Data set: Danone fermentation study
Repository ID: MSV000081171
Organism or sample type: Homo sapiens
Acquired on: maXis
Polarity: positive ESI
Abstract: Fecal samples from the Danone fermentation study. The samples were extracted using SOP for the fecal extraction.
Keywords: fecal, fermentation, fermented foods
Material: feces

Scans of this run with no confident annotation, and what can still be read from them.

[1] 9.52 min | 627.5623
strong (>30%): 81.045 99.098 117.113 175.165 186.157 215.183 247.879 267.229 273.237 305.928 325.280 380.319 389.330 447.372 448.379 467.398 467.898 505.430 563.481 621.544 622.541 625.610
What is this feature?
Small ions: 117.113 C4H13N4+, 81.045 C4H5N2+.

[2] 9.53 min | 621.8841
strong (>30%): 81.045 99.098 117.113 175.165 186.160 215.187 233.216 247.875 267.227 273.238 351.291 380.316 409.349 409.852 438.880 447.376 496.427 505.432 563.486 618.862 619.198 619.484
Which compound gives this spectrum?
Small ions: 117.113 C4H13N4+, 81.045 C4H5N2+.

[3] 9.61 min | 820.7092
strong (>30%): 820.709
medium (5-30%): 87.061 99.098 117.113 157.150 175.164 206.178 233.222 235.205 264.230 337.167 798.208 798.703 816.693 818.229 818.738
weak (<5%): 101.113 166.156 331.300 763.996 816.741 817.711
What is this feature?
Small ions: 117.113 C4H13N4+.

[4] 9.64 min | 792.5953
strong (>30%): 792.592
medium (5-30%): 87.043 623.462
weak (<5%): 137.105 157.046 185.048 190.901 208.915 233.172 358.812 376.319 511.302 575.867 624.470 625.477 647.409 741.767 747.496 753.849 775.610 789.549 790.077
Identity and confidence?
Best ion formula, uncertain: C44H83NNaO9+. This ion alone may not settle the call.

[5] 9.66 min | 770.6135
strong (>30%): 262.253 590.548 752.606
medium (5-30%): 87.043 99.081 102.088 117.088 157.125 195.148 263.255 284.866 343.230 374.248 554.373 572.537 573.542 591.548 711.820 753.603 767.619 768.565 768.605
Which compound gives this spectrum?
Ion C44H84NO9+, likely [M+H]+ of C44H83NO9; structure open. Likely class: Sphingolipids. Confidence 0.91.
Assigned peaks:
752.606: C44H82NO8+ (H2O lost)
591.548: C42H71O+
590.548: C38H72NO3+
573.542: C35H73O5+
374.248: C26H32NO+
343.230: C25H29N+•
262.253: C18H32N+
99.081: C6H11O+

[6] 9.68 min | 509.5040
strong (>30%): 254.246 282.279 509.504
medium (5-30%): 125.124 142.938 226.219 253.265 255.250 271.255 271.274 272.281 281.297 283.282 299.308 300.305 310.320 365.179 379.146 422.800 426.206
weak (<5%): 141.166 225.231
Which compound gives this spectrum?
[M+H]+ of C32H64N2O2; a weak lead is N-[2-(tetradecanoylamino)ethyl]hexadecanamide, CCCCCCCCCCCCCCCC(=O)NCCNC(=O)CCCCCCCCCCCCC or something close to it. This scan alone may not settle the call. Confidence 0.59.
Assigned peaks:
509.504: C32H65N2O2+ (precursor)
282.279: C18H36NO+
271.274: C16H35N2O+
254.246: C16H32NO+
Ranked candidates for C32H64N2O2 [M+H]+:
N-[2-(tetradecanoylamino)ethyl]hexadecanamide, CCCCCCCCCCCCCCCC(=O)NCCNC(=O)CCCCCCCCCCCCC, p=0.59
something else, p=0.41

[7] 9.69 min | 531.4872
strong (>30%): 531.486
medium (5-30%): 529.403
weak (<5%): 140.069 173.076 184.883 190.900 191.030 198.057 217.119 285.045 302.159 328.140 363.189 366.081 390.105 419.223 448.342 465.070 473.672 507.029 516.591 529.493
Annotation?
Best ion formula, uncertain: C32H64N2NaO2+. This ion alone may not settle the call.

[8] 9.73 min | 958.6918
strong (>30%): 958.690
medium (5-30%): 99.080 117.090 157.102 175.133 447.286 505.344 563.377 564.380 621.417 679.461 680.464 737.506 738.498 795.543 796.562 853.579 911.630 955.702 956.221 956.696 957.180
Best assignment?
Small ions: 157.102 C12H13+, 99.080 C6H11O+.

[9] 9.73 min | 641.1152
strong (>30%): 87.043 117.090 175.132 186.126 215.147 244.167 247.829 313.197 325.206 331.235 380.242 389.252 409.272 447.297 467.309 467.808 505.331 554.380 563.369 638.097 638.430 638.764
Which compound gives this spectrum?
Best ion formula, uncertain: C30H25O16+. This scan alone may not settle the call. Some main peaks are unassigned, so the spectrum may be mixed.

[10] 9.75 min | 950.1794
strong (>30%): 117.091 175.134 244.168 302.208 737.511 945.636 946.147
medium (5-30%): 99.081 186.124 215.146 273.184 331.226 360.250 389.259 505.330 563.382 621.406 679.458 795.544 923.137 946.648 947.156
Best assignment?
Small ions: 117.091 C6H13O2+.

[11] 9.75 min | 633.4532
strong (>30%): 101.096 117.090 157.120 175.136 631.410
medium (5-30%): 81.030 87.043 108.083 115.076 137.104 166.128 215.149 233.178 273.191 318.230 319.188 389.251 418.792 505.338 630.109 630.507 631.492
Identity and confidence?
Small ions: 115.076 C6H11O2+, 87.043 C4H7O2+.

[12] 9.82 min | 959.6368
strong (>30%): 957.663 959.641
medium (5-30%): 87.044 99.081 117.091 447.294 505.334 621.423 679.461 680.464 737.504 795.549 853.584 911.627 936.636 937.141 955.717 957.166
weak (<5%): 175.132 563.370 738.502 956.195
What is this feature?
Small ions: 99.081 C6H11O+, 87.044 C4H7O2+.

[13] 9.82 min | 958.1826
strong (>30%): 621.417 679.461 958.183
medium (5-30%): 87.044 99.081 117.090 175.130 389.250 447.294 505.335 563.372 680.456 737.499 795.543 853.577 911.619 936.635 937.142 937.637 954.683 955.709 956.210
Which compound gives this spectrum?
Small ions: 99.081 C6H11O+, 87.044 C4H7O2+.

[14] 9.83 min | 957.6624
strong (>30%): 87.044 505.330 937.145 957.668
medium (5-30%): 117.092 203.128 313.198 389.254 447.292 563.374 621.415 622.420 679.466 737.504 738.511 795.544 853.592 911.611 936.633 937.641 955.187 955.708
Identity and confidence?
Small ions: 117.092 C6H13O2+, 87.044 C4H7O2+.

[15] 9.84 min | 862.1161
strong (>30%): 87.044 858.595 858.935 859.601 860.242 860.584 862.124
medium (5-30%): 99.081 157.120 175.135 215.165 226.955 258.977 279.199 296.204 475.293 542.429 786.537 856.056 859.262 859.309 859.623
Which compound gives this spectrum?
Small ions: 99.081 C6H11O+, 87.044 C4H7O2+.

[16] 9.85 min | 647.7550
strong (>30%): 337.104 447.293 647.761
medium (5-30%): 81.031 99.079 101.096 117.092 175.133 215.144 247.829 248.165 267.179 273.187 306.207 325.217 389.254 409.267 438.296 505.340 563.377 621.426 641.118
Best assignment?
Small ions: 117.092 C6H13O2+.

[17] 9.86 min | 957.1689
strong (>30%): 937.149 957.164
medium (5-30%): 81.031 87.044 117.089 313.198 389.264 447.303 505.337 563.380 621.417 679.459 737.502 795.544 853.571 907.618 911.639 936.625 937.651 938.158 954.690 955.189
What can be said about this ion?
Small ions: 87.044 C4H7O2+.

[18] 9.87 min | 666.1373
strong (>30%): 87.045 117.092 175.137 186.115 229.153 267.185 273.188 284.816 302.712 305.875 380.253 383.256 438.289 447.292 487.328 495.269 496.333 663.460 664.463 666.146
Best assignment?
Likely inorganic or metal-containing ion. This scan alone may not settle the call. Confidence 0.75.

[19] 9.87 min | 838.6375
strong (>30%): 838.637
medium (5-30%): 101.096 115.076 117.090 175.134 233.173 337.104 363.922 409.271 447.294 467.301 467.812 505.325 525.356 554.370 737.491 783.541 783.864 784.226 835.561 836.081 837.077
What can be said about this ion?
Ion formula C46H89NNaO10+; adduct and structure open. This ion alone may not settle the call.

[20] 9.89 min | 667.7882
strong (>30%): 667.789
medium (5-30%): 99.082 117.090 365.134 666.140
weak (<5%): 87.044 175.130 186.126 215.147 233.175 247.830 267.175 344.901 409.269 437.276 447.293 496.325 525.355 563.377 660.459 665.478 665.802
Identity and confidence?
Likely inorganic or metal-containing ion. This scan alone may not settle the call. Confidence 0.76.

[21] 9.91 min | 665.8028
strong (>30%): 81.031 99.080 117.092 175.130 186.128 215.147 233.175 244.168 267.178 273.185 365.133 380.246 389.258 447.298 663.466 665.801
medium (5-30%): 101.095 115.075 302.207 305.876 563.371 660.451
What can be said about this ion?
Likely inorganic or metal-containing ion. This scan alone may not settle the call. Confidence 0.76.

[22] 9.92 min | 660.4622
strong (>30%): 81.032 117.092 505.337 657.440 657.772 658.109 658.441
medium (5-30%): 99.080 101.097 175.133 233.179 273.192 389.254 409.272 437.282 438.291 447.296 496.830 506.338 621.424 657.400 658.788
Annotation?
Small ions: 117.092 C6H13O2+, 101.097 C6H13O+, 99.080 C6H11O+.
